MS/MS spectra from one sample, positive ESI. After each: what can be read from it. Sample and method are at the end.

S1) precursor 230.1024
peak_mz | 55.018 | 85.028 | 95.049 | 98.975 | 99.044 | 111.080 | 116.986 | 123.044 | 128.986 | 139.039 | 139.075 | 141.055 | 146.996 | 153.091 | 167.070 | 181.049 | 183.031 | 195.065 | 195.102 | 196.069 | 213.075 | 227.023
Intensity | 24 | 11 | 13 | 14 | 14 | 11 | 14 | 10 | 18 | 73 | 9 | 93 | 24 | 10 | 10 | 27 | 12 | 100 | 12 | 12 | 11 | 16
label | C3H3O+ (loss of C7H13NO4) | C4H5O2+ (loss of C6H11NO3) | C6H7O+ (loss of C4H9NO4) | - | C5H7O2+ (loss of C5H9NO3) | C7H11O+ (loss of C3H5NO4) | - | C7H7O2+ (loss of C3H9NO3) | - | C7H7O3+ (loss of C3H9NO2) | C8H11O2+ (loss of C2H5NO3) | C7H9O3+ (loss of C3H7NO2) | - | - | C9H11O3+ (loss of CH5NO2) | C9H9O4+ (loss of CH7NO) | - | C10H11O4+ (loss of H2O + NH3) | - | - | C10H13O5+ (loss of NH3) | -
Annotation: Tentative composition C10H16NO5+. RT = 1.3 min

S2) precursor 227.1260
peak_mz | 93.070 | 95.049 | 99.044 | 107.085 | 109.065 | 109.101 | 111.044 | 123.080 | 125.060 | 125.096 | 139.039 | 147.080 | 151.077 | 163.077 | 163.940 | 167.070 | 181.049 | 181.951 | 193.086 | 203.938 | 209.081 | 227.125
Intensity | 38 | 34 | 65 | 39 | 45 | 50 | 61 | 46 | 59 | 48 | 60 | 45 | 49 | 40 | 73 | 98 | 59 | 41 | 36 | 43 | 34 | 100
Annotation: Small ions: 109.101 C8H13+, 107.085 C8H11+, 93.070 C7H9+. RT = 1.5 min

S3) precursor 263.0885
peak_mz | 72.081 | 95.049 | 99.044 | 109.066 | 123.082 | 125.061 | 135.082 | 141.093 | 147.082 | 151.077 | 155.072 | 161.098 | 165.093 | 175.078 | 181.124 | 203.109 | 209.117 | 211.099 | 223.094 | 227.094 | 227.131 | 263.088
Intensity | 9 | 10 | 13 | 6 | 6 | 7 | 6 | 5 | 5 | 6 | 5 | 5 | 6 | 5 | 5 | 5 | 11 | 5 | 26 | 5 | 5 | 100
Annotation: [M+Na]+ of C12H16O5; best candidate, uncertain: CMPF, CCCc1oc(CCC(=O)O)c(C(=O)O)c1C. RT = 1.5 min

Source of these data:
Sample origin: Homo sapiens
Acquired on: Q Exactive
Preparation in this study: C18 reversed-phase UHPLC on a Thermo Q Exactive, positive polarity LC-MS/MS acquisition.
Material: feces
Method: C18 RP-UHPLC, positive mode, Q Exactive
Data set: ONR HumanStudy
